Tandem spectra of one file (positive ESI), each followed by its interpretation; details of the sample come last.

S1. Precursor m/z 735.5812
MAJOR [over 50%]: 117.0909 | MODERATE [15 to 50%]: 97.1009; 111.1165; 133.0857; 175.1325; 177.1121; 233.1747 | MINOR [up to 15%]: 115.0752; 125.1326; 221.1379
Formula candidates: C44H79O8+ (score 0.59, explains 84%). If right, neutral C44H78O8, [M+H]+. If C44H79O8+: main product ions: 233.1747 C12H25O4+, 175.1325 C9H19O3+, 125.1326 C9H17+, 117.0909 C6H13O2+, 115.0752 C6H11O2+, 111.1165 C8H15+, 97.1009 C7H13+. Elutes at 27.5 min.

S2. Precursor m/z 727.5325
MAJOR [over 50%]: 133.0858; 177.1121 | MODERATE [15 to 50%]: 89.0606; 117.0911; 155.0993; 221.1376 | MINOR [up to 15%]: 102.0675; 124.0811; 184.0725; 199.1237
By mass alone: 89.0606 C4H9O2+. Elutes at 26.2 min.

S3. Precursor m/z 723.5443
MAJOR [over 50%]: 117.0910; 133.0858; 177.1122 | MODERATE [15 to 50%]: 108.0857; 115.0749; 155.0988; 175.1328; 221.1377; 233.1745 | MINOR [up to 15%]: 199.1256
Unknown. Elutes at 26.1 min.

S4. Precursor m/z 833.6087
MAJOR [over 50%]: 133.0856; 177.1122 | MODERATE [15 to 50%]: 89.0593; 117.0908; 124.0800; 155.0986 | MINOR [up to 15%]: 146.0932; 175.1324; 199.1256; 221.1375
By mass alone: 89.0593 C4H9O2+. Elutes at 27.0 min.

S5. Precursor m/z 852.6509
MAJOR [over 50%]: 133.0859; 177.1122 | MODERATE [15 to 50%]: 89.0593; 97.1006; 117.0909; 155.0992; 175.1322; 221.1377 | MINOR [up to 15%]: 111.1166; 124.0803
By mass alone: 111.1166 C8H15+, 97.1006 C7H13+, 89.0593 C4H9O2+. Elutes at 27.3 min.

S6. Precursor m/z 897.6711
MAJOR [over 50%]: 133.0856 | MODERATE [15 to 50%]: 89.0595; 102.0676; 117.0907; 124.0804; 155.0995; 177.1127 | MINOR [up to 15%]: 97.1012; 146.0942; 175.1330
By mass alone: 97.1012 C7H13+, 89.0595 C4H9O2+. Elutes at 26.9 min.

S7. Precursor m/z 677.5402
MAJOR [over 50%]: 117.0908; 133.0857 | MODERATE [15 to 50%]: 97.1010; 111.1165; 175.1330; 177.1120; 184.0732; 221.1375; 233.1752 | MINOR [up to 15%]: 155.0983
By mass alone: 111.1165 C8H15+, 97.1010 C7H13+. Elutes at 27.3 min.

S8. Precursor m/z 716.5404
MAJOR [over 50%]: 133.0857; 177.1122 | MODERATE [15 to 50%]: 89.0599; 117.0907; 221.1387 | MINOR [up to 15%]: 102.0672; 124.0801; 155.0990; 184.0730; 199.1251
By mass alone: 89.0599 C4H9O2+. Elutes at 26.1 min.

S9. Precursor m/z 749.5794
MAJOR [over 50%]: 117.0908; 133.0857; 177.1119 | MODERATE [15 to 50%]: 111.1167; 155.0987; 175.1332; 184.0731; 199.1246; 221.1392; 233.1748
By mass alone: 111.1167 C8H15+. Elutes at 27.6 min.

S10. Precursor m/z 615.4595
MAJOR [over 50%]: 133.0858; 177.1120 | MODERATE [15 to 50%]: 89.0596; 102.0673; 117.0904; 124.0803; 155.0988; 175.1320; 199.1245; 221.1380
By mass alone: 89.0596 C4H9O2+. Elutes at 26.8 min.

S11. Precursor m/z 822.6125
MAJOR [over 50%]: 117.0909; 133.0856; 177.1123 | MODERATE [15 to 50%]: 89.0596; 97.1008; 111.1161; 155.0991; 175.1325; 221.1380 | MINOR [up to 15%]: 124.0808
By mass alone: 111.1161 C8H15+, 97.1008 C7H13+, 89.0596 C4H9O2+. Elutes at 27.5 min.

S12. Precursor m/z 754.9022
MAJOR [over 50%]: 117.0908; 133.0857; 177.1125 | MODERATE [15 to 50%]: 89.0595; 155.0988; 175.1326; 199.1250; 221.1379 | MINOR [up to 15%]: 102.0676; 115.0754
By mass alone: 89.0595 C4H9O2+. Elutes at 27.3 min.

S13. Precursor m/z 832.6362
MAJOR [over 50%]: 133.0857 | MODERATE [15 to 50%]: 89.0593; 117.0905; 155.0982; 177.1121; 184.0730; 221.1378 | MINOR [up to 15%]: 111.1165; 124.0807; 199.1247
By mass alone: 111.1165 C8H15+, 89.0593 C4H9O2+. Elutes at 26.4 min.

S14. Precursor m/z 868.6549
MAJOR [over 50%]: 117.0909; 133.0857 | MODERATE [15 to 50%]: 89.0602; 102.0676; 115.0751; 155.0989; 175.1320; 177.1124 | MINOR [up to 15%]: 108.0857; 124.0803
By mass alone: 89.0602 C4H9O2+. Elutes at 26.8 min.

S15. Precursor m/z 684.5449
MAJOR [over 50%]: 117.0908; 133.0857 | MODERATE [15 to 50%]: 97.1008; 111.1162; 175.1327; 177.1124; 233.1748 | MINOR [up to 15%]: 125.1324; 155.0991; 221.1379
Tentative composition C39H74NO8+. Elutes at 27.6 min.
Assigned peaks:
  97.1008 = C7H13+
  111.1162 = C8H15+
  117.0908 = C6H13O2+
  125.1324 = C9H17+
  175.1327 = C9H19O3+
  233.1748 = C12H25O4+

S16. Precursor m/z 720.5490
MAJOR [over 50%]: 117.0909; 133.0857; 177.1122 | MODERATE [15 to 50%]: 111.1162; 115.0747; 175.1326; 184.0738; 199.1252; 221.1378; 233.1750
By mass alone: 111.1162 C8H15+. Elutes at 27.5 min.

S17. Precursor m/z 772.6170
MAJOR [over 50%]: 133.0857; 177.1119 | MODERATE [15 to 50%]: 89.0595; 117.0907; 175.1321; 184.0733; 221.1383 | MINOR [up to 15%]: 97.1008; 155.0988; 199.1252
By mass alone: 97.1008 C7H13+, 89.0595 C4H9O2+. Elutes at 27.0 min.

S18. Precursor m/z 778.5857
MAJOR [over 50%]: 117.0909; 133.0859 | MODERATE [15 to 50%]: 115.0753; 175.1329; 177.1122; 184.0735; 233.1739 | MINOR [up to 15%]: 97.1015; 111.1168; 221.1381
By mass alone: 111.1168 C8H15+, 97.1015 C7H13+. Elutes at 27.6 min.

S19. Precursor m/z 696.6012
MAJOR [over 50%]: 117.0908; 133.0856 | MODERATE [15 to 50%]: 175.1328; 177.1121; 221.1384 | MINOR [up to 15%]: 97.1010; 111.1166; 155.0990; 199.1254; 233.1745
Tentative composition C38H82NO9+. Elutes at 27.6 min.
Structure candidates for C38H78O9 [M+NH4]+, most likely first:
  0.16 CCCCCCCCCCCCOCCOCCOCCOCCOCCOCCOCCOCCOCCCCCCCCCC
  0.13 CCCCCCCCCCCCCCCOCCOCCOCCOCCOCCOCCOCCOCCOCCCCCCC
  0.05 CCCCCCCCCCCCCCCCOCCOCCOCCOCCOCCOCCOCCOCCOCCCCCC
  0.66 none of these
Assigned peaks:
  97.1010 = C7H13+
  111.1166 = C8H15+
  117.0908 = C6H13O2+
  175.1328 = C9H19O3+
  233.1745 = C12H25O4+

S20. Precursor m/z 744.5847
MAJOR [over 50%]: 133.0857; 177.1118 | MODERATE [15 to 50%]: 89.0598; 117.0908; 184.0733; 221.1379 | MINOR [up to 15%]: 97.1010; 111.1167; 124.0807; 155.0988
[M+NH4]+ of C38H78O12; a weak lead is CCCCCCCCCCCCCCCCOCCOCCOCCOCCOCCOCCOCCOCCOCCOCCOCCO or something close to it. Elutes at 26.4 min.
Structure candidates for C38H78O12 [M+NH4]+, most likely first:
  0.58 CCCCCCCCCCCCCCCCOCCOCCOCCOCCOCCOCCOCCOCCOCCOCCOCCO
  0.42 none of these
Assigned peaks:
  89.0598 = C4H9O2+
  97.1010 = C7H13+
  111.1167 = C8H15+
  117.0908 = C6H13O2+
  177.1118 = C8H17O4+
  221.1379 = C10H21O5+

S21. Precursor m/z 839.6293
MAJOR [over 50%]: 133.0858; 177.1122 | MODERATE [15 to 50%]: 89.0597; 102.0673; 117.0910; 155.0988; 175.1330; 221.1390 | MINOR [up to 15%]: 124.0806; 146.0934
Tentative composition C48H87O11+. Elutes at 26.7 min.
Assigned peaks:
  117.0910 = C6H13O2+
  175.1330 = C9H19O3+

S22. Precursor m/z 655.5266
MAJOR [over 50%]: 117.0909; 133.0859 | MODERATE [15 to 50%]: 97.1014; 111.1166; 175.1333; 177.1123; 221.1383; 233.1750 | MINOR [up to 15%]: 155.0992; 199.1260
Tentative composition C37H71N2O7+. The call may need more than this one scan. Elutes at 27.4 min.
Structure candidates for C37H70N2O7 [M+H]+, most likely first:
  0.29 CC(C)CCCCCCCCCCCC(=O)OC(CCCCCCCCCCCC(C)C)CC(=O)NCC(=O)NC(CO)C(=O)O
  0.05 NAGlySer 15:0/17:0, CCCCCCCCCCCCCCC(=O)OC(CCCCCCCC)CCCCCCCC(=O)NCC(=O)NC(CO)C(=O)O
  0.66 none of these
Assigned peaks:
  97.1014 = C7H13+
  111.1166 = C8H15+
  117.0909 = C6H13O2+
  175.1333 = C9H19O3+
  233.1750 = C12H25O4+

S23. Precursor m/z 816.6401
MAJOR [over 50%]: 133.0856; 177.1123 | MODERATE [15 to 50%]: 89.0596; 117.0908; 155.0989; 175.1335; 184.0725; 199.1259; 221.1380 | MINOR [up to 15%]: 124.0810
Likely formula C42H86O13 ([M+NH4]+, ion C42H90NO13+). Elutes at 27.1 min.
Structure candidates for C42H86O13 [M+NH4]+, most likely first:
  0.49 CCCCCCCCCCCCCCCCCCOCCOCCOCCOCCOCCOCCOCCOCCOCCOCCOCCOCCO
  0.51 none of these
Assigned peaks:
  89.0596 = C4H9O2+
  117.0908 = C6H13O2+
  175.1335 = C9H19O3+
  177.1123 = C8H17O4+
  221.1380 = C10H21O5+

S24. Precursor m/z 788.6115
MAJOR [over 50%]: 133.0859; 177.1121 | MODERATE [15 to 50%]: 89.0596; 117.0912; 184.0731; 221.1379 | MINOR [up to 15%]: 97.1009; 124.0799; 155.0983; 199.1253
By mass alone: 97.1009 C7H13+, 89.0596 C4H9O2+. Elutes at 26.4 min.

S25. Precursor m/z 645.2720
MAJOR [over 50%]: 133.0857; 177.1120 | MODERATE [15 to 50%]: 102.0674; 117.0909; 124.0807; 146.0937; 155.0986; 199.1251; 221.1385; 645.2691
Not annotated. Elutes at 26.6 min.

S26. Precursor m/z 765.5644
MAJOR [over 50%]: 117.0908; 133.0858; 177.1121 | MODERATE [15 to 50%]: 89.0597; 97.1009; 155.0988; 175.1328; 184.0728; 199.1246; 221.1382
By mass alone: 97.1009 C7H13+, 89.0597 C4H9O2+. Elutes at 26.8 min.

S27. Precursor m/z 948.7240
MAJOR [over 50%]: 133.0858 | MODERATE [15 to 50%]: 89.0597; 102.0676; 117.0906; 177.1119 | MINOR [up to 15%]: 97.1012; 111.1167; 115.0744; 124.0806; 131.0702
[M+NH4]+ of C48H98O16; a weak lead is CCCCCCCCCCCCCCCCCCOCCOCCOCCOCCOCCOCCOCCOCCOCCOCCOCCOCCOCCOCCOCCO or something close to it. Elutes at 26.9 min.
Structure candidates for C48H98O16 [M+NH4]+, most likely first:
  0.59 CCCCCCCCCCCCCCCCCCOCCOCCOCCOCCOCCOCCOCCOCCOCCOCCOCCOCCOCCOCCOCCO
  0.41 none of these
Assigned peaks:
  89.0597 = C4H9O2+
  97.1012 = C7H13+
  111.1167 = C8H15+
  115.0744 = C6H11O2+
  117.0906 = C6H13O2+
  131.0702 = C6H11O3+
  177.1119 = C8H17O4+

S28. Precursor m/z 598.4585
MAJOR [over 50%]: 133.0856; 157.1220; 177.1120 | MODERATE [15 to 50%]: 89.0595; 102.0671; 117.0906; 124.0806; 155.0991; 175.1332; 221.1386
By mass alone: 89.0595 C4H9O2+. Elutes at 26.1 min.

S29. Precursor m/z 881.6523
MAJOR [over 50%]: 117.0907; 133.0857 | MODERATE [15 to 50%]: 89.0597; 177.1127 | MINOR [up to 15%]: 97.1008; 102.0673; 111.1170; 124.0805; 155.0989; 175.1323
By mass alone: 111.1170 C8H15+, 97.1008 C7H13+, 89.0597 C4H9O2+. Elutes at 27.3 min.

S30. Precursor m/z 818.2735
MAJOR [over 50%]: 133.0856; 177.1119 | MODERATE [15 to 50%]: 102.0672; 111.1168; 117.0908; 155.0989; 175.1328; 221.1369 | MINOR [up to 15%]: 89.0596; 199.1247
By mass alone: 111.1168 C8H15+, 89.0596 C4H9O2+. Elutes at 27.4 min.

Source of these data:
Source given for the study: freshwater phytoplankton environmental sample
MS platform: impact
This injection: method: C18 reversed-phase, ESI positive, Bruker Impact HD QTOF; material: plankton net biomass from pond surface water; extract: 75% methanol in water; setting: eutrophic fishpond
Title: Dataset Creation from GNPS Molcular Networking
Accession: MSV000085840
